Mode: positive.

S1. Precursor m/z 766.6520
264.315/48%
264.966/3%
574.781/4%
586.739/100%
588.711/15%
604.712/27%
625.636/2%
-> Composition C46H88NO7+; not identified further. This scan alone may not settle the call. Much of the strong signal is not assigned to this ion. Eluted at 62.0 min.

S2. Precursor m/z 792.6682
184.073/4%
252.268/13% C17H34N+
264.268/100% C18H34N+
265.272/3%
282.279/13% C18H36NO+
612.607/2%
614.623/4% C42H80NO+
630.617/2%
-> Ion C48H90NO7+, likely [M+H-H2O]+ of C48H91NO8; structure open. This scan alone may not settle the call. Eluted at 62.0 min.

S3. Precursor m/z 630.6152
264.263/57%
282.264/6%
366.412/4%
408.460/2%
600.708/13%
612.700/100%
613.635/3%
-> Ion formula probably C42H80NO2+. This scan alone may not settle the call. Much of the strong signal is not assigned to this ion. Eluted at 62.0 min.

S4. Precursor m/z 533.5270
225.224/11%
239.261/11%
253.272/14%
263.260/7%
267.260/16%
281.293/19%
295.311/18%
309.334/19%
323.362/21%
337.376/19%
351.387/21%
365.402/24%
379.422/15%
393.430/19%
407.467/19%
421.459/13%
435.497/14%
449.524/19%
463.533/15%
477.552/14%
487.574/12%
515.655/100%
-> Composition C36H69O2+; not identified further. This scan alone may not settle the call. Much of the strong signal is not assigned to this ion. Eluted at 62.1 min.

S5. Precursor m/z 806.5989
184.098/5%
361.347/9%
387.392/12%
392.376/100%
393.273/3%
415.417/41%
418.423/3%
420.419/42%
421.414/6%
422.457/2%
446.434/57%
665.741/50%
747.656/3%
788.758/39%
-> Ion formula probably C47H85NO7P+. This scan alone may not settle the call. Eluted at 62.2 min.

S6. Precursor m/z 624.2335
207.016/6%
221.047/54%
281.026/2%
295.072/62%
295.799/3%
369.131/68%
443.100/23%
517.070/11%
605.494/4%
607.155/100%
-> Reads as siloxane background ion. This scan alone may not settle the call. Eluted at 62.2 min.

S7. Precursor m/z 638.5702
123.116/2%
264.270/2%
267.268/4% C18H35O+
283.263/100% C18H35O2+
296.329/5% C20H42N+
310.310/2%
311.294/98% C20H39O2+
323.330/5% C22H43O+
339.289/4% C21H39O3+
352.393/6% C24H50N+
424.414/6% C27H54NO2+
620.635/12%
-> Ion C39H76NO5+, likely [M+NH4]+ of C39H72O5; structure open. This scan alone may not settle the call. Eluted at 62.2 min.

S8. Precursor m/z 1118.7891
252.268/13% C17H34N+
264.268/100% C18H34N+
282.279/13% C18H36NO+
368.388/2%
602.629/2%
614.622/4%
616.639/5% C42H82NO+
632.633/9% C42H82NO2+
-> Tentatively CCCCCCCCCCCCCC=CC(O)C(COC1OC(CO)C(OC2OC(CO)C(OC3OC(CO)C(O)C(O)C3O)C(O)C2O)C(O)C1O)NC(=O)CCCCCCCCCCCCCCCCCCCCCCC or a related isomer (C60H113NO18, [M+H-H2O]+). Likely class: Sphingolipids. Eluted at 62.2 min.
Ranked candidates for C60H113NO18 [M+H-H2O]+: CCCCCCCCCCCCCC=CC(O)C(COC1OC(CO)C(OC2OC(CO)C(OC3OC(CO)C(O)C(O)C3O)C(O)C2O)C(O)C1O)NC(=O)CCCCCCCCCCCCCCCCCCCCCCC 0.13; CCCCCCCCCCCCCC=CC(O)C(COC1OC(CO)C(O)C(OC2OC(CO)C(O)C(O)C2O)C1OC1OC(CO)C(O)C(O)C1O)NC(=O)CCCCCCCCCCCCCCCCCCCCCCC 0.07; CCCCCCCCCCCCCC=CC(O)C(COC1OC(COC2OC(CO)C(OC3OC(CO)C(O)C(O)C3O)C(O)C2O)C(O)C(O)C1O)NC(=O)CCCCCCCCCCCCCCCCCCCCCCC 0.06; iGb3Cer d18:1/24:0, CCCCCCCCCCCCCC=CC(O)C(COC1OC(CO)C(OC2OC(CO)C(O)C(OC3OC(CO)C(O)C(O)C3O)C2O)C(O)C1O)NC(=O)CCCCCCCCCCCCCCCCCCCCCCC 0.06; not listed 0.68

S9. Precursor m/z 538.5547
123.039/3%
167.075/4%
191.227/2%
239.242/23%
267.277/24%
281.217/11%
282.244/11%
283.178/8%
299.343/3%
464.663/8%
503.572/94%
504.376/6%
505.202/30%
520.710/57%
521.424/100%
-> Ion formula probably C35H72NO2+. This scan alone may not settle the call. Much of the strong signal is not assigned to this ion. Eluted at 62.3 min.

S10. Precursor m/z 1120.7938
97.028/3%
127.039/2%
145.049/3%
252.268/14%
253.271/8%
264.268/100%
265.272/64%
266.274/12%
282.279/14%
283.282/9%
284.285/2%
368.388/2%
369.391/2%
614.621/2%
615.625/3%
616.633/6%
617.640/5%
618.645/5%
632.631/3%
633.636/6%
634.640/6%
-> Ion formula probably C60H112NO17+. The selected precursor is its M+2 isotope peak. Eluted at 62.5 min.

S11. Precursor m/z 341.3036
95.086/10% C7H11+
97.101/6% C7H13+
103.075/1% C5H11O2+
109.101/7% C8H13+
111.117/3% C8H15+
117.091/1% C6H13O2+
123.117/4% C9H15+
135.117/1% C10H15+
137.132/2% C10H17+
151.148/1% C11H19+
165.163/1% C12H21+
249.257/1% C18H33+ (C3H8O3 lost)
267.268/3% C18H35O+ (C3H6O2 lost)
285.278/9% C18H37O2+ (C3H4O lost)
341.304/100% precursor
-> Ion C21H41O3+, likely [M+H]+ of C21H40O3; structure open. Eluted at 62.5 min.

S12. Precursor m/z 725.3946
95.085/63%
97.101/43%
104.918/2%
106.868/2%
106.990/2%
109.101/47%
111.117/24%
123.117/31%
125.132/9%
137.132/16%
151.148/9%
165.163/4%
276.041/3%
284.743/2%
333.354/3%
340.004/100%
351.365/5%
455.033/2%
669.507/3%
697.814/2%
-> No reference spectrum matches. Formula: undetermined. Fragments with one fitting formula: 125.132 C9H17+, 111.117 C8H15+, 97.101 C7H13+. Eluted at 62.6 min.

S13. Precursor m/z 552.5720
95.085/25% C7H11+
96.089/4%
97.101/11% C7H13+
109.101/20% C8H13+
111.116/5% C8H15+
123.117/12% C9H15+
137.132/4% C10H17+
225.222/5% C15H29O+
239.236/10% C16H31O+
253.252/28% C17H33O+
267.268/27% C18H35O+
268.299/60% C18H38N+
282.316/7% C19H40N+
284.294/9% C18H38NO+
286.310/16% C18H40NO+
296.331/100% C20H42N+
300.325/14% C19H42NO+
440.207/4%
452.445/4% C29H58NO2+
496.268/9%
534.547/32%
534.611/27%
-> Ion C36H74NO2+, likely [M+H]+ of C36H73NO2; structure open. Eluted at 63.0 min.
Ranked candidates for C36H73NO2 [M+H]+: N-(1-hydroxyoctadecan-2-yl)octadecanamide, CCCCCCCCCCCCCCCCCC(=O)NC(CO)CCCCCCCCCCCCCCCC 0.06; N-hydroxy-N-octadecyloctadecanamide, CCCCCCCCCCCCCCCCCCN(O)C(=O)CCCCCCCCCCCCCCCCC 0.05; not listed 0.89

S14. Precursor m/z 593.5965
309.326/22% C20H41N2+
310.310/100% C20H40NO+
327.337/35% C20H43N2O+
-> Tentatively CCCCCCCCCCCCCCCCCC(=O)NCCNC(=O)CCCCCCCCCCCCCCCCC or a related isomer (C38H76N2O2, [M+H]+). Likely class: Fatty Acyls. Eluted at 63.2 min.
Ranked candidates for C38H76N2O2 [M+H]+: CCCCCCCCCCCCCCCCCC(=O)NCCNC(=O)CCCCCCCCCCCCCCCCC 0.44; not listed 0.56

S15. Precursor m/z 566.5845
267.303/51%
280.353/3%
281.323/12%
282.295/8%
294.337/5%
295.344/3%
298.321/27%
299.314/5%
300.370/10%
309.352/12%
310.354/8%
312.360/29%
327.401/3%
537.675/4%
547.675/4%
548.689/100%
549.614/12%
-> Composition C37H76NO2+; not identified further. This scan alone may not settle the call. Eluted at 63.3 min.

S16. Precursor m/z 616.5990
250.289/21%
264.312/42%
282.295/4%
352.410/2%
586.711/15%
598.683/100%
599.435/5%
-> Composition C41H78NO2+; not identified further. This scan alone may not settle the call. Much of the strong signal is not assigned to this ion. Eluted at 63.3 min.

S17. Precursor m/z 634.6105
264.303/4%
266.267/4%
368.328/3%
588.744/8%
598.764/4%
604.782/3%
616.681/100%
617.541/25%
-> Composition C41H80NO3+; not identified further. This scan alone may not settle the call. Eluted at 63.3 min.

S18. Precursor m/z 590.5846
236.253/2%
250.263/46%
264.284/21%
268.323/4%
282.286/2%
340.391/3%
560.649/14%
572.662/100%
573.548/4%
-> Composition C39H76NO2+; not identified further. This scan alone may not settle the call. Much of the strong signal is not assigned to this ion. Eluted at 63.4 min.

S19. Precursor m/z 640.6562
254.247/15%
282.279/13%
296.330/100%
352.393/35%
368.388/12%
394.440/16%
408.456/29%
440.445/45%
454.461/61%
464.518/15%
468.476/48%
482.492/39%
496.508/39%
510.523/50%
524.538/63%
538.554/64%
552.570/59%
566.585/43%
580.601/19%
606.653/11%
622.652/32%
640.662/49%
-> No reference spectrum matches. Tentative formulas, best first: C41H86NO3+ (100% of fragment height). Eluted at 63.5 min.

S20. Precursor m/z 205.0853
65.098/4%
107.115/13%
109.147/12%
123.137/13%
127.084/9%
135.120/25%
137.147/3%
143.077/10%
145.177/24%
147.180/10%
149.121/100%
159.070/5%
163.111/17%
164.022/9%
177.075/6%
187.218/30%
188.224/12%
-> Composition C12H13O3+; not identified further. This scan alone may not settle the call. Much of the strong signal is not assigned to this ion. Eluted at 63.6 min.

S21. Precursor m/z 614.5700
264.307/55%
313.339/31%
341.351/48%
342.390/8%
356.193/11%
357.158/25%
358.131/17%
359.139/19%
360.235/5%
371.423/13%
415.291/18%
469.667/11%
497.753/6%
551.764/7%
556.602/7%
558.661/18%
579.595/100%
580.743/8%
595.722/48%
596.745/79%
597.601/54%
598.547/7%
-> Ion formula probably C37H76NO5+. This scan alone may not settle the call. Eluted at 63.7 min.

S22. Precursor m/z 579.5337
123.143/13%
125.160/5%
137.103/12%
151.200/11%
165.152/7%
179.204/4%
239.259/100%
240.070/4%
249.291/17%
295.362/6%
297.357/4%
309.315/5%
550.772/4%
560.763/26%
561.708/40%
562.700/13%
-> Composition C37H71O4+; not identified further. This scan alone may not settle the call. Eluted at 63.7 min.

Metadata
Organism or sample type: Homo sapiens
MS platform: LTQ Orbitrap Velos
Sample metadata: time: 24 h; method: lipidomics LC-MS/MS, HSST3 column, positive mode; material: primary lung fibroblasts; treatment: mock infection (control)
Data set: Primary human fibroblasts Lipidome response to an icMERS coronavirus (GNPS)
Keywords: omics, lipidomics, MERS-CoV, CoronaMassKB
